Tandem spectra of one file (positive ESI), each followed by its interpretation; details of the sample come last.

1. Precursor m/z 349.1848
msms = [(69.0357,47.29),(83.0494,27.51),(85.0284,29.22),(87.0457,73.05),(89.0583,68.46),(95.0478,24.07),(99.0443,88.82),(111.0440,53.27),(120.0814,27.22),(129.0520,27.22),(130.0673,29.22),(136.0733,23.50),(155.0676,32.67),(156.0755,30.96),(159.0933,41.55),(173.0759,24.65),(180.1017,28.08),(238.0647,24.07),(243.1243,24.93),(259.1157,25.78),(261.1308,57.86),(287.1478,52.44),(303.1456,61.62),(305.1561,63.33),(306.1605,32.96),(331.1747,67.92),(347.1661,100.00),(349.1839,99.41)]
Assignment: Mass differences fit H2O to 331.1747. Low-mass fragments fit 120.0814 C8H10N+, 89.0583 C4H9O2+, 85.0284 C4H5O2+. Eluted at 205 s.

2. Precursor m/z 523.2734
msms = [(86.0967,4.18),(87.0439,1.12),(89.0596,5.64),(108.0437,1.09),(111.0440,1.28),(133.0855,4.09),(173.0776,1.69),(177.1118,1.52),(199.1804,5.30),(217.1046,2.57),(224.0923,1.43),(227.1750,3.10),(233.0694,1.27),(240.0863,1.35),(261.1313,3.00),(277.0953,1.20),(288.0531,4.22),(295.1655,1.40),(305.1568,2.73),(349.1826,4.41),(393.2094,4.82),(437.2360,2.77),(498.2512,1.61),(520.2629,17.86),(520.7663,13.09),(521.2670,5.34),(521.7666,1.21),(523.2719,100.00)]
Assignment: Low-mass fragments fit 89.0596 C4H9O2+, 87.0439 C4H7O2+, 86.0967 C5H12N+. Eluted at 218 s.

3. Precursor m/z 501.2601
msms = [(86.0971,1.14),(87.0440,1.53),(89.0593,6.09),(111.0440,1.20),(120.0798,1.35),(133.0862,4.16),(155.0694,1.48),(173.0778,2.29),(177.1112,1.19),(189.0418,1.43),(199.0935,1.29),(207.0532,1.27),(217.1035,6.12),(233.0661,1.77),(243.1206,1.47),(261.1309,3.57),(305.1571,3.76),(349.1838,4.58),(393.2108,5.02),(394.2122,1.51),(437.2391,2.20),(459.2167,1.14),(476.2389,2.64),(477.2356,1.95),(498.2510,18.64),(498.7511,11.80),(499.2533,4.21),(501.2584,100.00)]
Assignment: Low-mass fragments fit 89.0593 C4H9O2+, 87.0440 C4H7O2+, 86.0971 C5H12N+. Eluted at 215 s.

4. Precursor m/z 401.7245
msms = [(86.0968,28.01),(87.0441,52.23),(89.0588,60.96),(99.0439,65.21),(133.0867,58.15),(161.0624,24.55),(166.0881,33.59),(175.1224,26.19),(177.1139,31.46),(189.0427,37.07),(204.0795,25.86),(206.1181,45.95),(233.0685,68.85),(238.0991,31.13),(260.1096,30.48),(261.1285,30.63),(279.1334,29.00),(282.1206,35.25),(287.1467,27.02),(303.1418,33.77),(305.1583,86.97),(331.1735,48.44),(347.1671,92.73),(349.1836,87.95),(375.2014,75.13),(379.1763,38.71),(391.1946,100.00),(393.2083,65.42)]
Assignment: Low-mass fragments fit 89.0588 C4H9O2+, 87.0441 C4H7O2+, 86.0968 C5H12N+. Eluted at 214 s.

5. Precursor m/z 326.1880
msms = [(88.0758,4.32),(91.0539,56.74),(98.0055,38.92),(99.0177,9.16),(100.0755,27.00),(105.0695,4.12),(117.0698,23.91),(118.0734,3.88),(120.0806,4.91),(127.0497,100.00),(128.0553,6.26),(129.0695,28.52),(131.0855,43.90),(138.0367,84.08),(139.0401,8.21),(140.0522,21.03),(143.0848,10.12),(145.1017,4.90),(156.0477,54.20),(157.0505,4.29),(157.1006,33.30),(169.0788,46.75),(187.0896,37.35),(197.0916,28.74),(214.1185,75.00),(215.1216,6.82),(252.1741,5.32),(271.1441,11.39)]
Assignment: Low-mass fragments fit 157.1006 C12H13+, 143.0848 C11H11+, 131.0855 C10H11+, 129.0695 C10H9+, 117.0698 C9H9+, 99.0177 C3H3N2O2+, 91.0539 C7H7+. Eluted at 218 s.

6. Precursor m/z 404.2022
msms = [(83.0492,1.36,"C5H7O+"),(89.0582,3.73,"C4H9O2+"),(99.0441,3.84,"C5H7O2+"),(111.0436,2.33,"C6H7O2+"),(120.0795,1.30,"C8H10N+"),(125.1066,1.74),(133.0868,1.29,"C6H13O3+"),(156.0112,3.35),(177.1127,1.38,"C8H17O4+"),(180.1014,1.70,"C10H14NO2+"),(189.0427,1.40),(206.1161,1.50),(233.0704,2.81),(261.1312,2.82),(279.1333,1.84),(287.1412,1.45),(303.1403,2.08),(305.1558,3.41),(331.1755,1.52),(347.1695,3.54),(349.1833,3.00),(375.1998,2.73),(391.1937,5.34),(393.2137,2.33),(401.1925,1.99),(401.6934,5.04),(402.1971,2.36),(404.2019,100.00)]
Assignment: Best ion formula, uncertain: C20H31NNaO6+. Another ion of the same compound would help confirm this. Eluted at 213 s.

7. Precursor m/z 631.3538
msms = [(83.0503,7.85),(86.0963,7.93),(87.0433,20.30,"C4H7O2+"),(89.0595,48.88,"C4H9O2+"),(95.0477,7.72,"C6H7O+"),(99.0438,21.29,"C5H7O2+"),(111.0426,19.25,"C6H7O2+"),(120.0772,8.37),(125.0590,19.86,"C7H9O2+"),(129.0550,8.02,"C6H9O3+"),(131.0694,9.19,"C6H11O3+"),(133.0853,100.00,"C6H13O3+"),(134.0900,16.78),(136.0771,19.73),(137.0602,10.02,"C8H9O2+"),(155.0701,44.85,"C8H11O3+"),(156.0728,9.80),(173.0793,15.61,"C8H13O4+"),(177.1107,31.67,"C8H17O4+"),(178.1167,7.59),(195.1203,8.89),(197.1255,13.53),(199.0948,10.84,"C10H15O4+"),(243.1216,11.23,"C12H19O5+"),(287.1512,8.67),(305.1580,9.23,"C14H25O7+"),(629.3152,52.93),(631.3485,15.48,"C28H55O15+ precursor")]
Assignment: Likely formula C28H54O15 ([M+H]+, ion C28H55O15+). Eluted at 201 s.
Chance of each structure for C28H54O15 [M+H]+: OCCOCCOCCOCCOCCOCCOC1COC2C(OCCOCCOCCOCCOCCO)COC12 (in silico): 0.05 | O=C(O)CCCCC(=O)OCCOCCOCCOCCOCCOCCOCCOCCOCCOCCOCCO: 0.04 | O=C(CCCCC(=O)OCCOCCOCCOCCOCCOCCO)OCCOCCOCCOCCOCCO (in silico): 0.03 | none of these: 0.88

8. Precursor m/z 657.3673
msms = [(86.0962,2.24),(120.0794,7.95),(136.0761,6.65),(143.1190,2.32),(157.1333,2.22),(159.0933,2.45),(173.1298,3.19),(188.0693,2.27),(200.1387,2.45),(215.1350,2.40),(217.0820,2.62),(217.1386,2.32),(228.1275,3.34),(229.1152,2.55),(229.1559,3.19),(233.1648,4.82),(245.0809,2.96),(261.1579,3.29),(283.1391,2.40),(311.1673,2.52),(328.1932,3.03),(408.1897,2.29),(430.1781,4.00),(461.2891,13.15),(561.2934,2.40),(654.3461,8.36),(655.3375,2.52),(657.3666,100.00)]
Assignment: Low-mass fragments fit 136.0761 C8H10NO+, 86.0962 C5H12N+. Eluted at 209 s.

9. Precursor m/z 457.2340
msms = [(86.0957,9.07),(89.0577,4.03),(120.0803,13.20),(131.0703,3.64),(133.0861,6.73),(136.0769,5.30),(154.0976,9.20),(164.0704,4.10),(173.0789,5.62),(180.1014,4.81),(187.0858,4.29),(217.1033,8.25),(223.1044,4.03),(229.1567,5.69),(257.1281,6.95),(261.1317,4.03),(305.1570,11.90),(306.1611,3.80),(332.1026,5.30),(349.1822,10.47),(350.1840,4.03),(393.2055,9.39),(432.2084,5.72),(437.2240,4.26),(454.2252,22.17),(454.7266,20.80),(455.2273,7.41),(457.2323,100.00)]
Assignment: Low-mass fragments fit 120.0803 C8H10N+, 86.0957 C5H12N+. Eluted at 209 s.

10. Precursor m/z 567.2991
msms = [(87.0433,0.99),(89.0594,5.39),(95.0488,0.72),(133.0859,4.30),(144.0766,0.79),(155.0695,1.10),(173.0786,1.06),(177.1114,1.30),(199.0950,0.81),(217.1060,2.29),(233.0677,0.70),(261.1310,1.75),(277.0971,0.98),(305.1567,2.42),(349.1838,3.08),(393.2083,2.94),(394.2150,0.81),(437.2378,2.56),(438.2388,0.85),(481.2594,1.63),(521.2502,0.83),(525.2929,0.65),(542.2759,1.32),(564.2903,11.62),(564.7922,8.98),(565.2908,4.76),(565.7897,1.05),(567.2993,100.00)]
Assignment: Low-mass fragments fit 89.0594 C4H9O2+, 87.0433 C4H7O2+. Eluted at 220 s.

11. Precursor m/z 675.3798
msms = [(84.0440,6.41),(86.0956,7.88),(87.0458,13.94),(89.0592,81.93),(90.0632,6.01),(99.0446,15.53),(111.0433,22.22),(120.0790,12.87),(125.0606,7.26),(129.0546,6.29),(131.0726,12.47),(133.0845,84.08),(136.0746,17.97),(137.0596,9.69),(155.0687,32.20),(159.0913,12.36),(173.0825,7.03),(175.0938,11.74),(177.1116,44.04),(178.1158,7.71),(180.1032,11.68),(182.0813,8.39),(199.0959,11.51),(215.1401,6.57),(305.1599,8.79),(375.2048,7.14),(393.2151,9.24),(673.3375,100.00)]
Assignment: Low-mass fragments fit 125.0606 C7H9O2+, 99.0446 C5H7O2+, 89.0592 C4H9O2+, 86.0956 C5H12N+, 84.0440 C4H6NO+. Eluted at 206 s.

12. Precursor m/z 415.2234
msms = [(69.0323,23.00,"C4H5O+"),(83.0477,17.65,"C5H7O+"),(87.0443,35.40,"C4H7O2+"),(89.0596,100.00),(99.0431,85.25,"C5H7O2+"),(111.0437,24.63,"C6H7O2+"),(120.0802,48.83,"C8H10N+"),(121.0833,23.68),(133.0859,68.46),(144.0783,24.46),(155.0683,27.05),(170.0617,25.07),(177.1124,18.18),(180.1013,21.53,"C10H14NO2+"),(217.1021,15.93,"C17H13+"),(219.1497,17.75,"C13H19N2O+"),(261.1254,18.09),(273.1249,17.14,"C20H17O+"),(287.1447,22.13),(303.1436,33.25),(305.1570,42.63),(331.1736,52.73),(347.1701,56.74),(349.1833,53.66),(375.1990,50.39),(391.1950,75.29),(392.1985,31.79),(393.2093,53.47)]
Assignment: Likely formula C23H30N2O5 ([M+H]+, ion C23H31N2O5+). Likely class: Phenols. A better scan would help confirm this. Eluted at 217 s.
Chance of each structure for C23H30N2O5 [M+H]+: COc1cc(CCC(=O)NCCCCNC(=O)CCc2ccc(O)cc2)ccc1O (in silico): 0.16 | none of these: 0.84

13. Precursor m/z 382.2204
msms = [(69.0341,9.27,"C4H5O+"),(83.0483,23.22,"C5H7O+"),(85.0288,13.42,"C4H5O2+"),(87.0439,31.96,"C4H7O2+"),(89.0595,77.64,"C4H9O2+"),(99.0439,52.73,"C5H7O2+"),(100.0519,11.93),(111.0439,37.70,"C6H7O2+"),(122.0658,18.64),(124.0748,18.85,"C7H10NO+"),(131.0700,10.75,"C6H11O3+"),(133.0865,53.91,"C6H13O3+"),(144.0772,29.71),(155.0734,26.64),(158.0966,8.20,"C11H12N+"),(159.0901,11.29),(166.0891,16.72),(173.0783,9.80),(177.1099,9.80),(180.1030,30.03),(203.0805,9.69),(258.1349,8.41,"C12H20NO5+"),(260.1268,20.34),(260.1498,20.24,"C12H22NO5+"),(305.1540,15.33),(318.2056,9.27,"C19H28NO3+"),(380.1935,8.41),(380.2448,100.00)]
Assignment: Best ion formula, uncertain: C20H32NO6+. A better scan would help confirm this. Eluted at 213 s.

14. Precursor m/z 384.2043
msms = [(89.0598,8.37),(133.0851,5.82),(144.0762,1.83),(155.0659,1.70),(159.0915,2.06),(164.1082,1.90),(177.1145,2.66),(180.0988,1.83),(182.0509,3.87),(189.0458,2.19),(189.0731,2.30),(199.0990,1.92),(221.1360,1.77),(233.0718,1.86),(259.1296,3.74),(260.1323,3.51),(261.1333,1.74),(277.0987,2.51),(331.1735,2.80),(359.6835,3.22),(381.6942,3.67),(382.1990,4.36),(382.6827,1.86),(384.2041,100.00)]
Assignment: Best ion formula, uncertain: C23H27N3NaO+. A better scan would help confirm this. Eluted at 215 s.

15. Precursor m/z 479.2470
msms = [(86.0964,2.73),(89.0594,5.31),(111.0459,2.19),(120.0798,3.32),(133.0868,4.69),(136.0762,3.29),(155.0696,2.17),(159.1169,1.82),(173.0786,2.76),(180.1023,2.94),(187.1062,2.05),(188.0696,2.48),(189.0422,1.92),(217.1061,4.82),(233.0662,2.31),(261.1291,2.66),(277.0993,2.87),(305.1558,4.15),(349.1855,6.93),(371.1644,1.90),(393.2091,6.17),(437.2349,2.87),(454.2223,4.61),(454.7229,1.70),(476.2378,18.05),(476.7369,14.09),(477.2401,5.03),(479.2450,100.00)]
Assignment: Mass differences fit C2H2O to 437.2349. Low-mass fragments fit 159.1169 C12H15+, 136.0762 C8H10NO+, 89.0594 C4H9O2+, 86.0964 C5H12N+. Eluted at 211 s.

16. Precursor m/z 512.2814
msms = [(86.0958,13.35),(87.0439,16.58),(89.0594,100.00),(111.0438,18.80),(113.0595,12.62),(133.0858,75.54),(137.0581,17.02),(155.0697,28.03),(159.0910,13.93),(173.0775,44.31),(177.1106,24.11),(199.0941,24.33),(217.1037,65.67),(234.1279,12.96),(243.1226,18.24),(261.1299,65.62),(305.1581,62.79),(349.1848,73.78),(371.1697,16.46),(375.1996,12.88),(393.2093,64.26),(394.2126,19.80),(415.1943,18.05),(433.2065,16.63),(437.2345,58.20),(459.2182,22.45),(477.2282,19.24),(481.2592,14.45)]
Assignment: Low-mass fragments fit 89.0594 C4H9O2+, 87.0439 C4H7O2+, 86.0958 C5H12N+. Formula candidates: C24H43NNaO9+ 0.12. Eluted at 217 s.

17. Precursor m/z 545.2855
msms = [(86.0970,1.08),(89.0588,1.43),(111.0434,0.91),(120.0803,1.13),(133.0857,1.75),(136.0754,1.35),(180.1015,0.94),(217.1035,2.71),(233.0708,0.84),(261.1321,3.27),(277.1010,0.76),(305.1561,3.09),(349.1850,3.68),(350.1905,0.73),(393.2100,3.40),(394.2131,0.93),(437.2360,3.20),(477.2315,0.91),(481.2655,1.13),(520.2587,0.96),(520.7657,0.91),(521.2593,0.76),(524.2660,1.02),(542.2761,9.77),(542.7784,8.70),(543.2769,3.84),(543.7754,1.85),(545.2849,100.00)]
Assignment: Mass differences fit CH2O2 + H2O to 481.2655. Low-mass fragments fit 120.0803 C8H10N+, 89.0588 C4H9O2+, 86.0970 C5H12N+. Eluted at 217 s.

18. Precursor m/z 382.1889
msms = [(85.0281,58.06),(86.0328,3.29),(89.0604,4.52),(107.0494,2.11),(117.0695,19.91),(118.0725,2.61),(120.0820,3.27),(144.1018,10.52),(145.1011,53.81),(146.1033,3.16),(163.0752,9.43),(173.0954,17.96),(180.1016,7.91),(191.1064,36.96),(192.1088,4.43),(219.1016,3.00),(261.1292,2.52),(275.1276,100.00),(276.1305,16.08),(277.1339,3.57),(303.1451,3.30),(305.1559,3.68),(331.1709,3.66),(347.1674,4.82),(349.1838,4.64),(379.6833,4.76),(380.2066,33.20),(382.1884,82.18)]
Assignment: Low-mass fragments fit 145.1011 C11H13+, 117.0695 C9H9+, 85.0281 C4H5O2+. Eluted at 210 s.

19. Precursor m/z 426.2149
msms = [(87.0431,1.43,"C4H7O2+"),(89.0590,2.29),(99.0441,1.83,"C5H7O2+"),(111.0438,1.41,"C6H7O2+"),(120.0802,1.01,"C8H10N+"),(133.0846,0.97),(177.1121,1.42),(180.1017,5.84,"C10H14NO2+"),(181.1076,0.94),(233.0706,1.08,"C15H9N2O+"),(252.1763,0.89),(261.1318,1.23,"C13H17N4O2+"),(303.1429,2.06,"C15H19N4O3+"),(304.1420,1.43,"C19H18N3O+"),(305.1559,1.98),(331.1725,2.16),(347.1684,3.22,"C17H23N4O4+"),(349.1795,2.75),(350.1862,0.77,"C21H24N3O2+"),(375.1996,1.66),(391.1917,3.37),(393.2107,1.88),(419.2272,2.46),(423.2041,2.24),(423.7086,2.69),(424.2130,1.80),(424.7087,0.90),(426.2141,100.00,"C22H28N5O4+ precursor")]
Assignment: Best ion formula, uncertain: C22H28N5O4+. A better scan would help confirm this. Eluted at 216 s.

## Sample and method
Organism: Homo sapiens
Instrument: maXis
Preparation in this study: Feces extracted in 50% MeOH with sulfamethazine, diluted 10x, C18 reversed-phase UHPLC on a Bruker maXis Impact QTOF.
Extract: 50% methanol
Treatment: no buffer
Method: C18 RP-UHPLC, Bruker maXis Impact
Material: feces
Clinical group: HIV infection with opioid and methamphetamine addiction
Title: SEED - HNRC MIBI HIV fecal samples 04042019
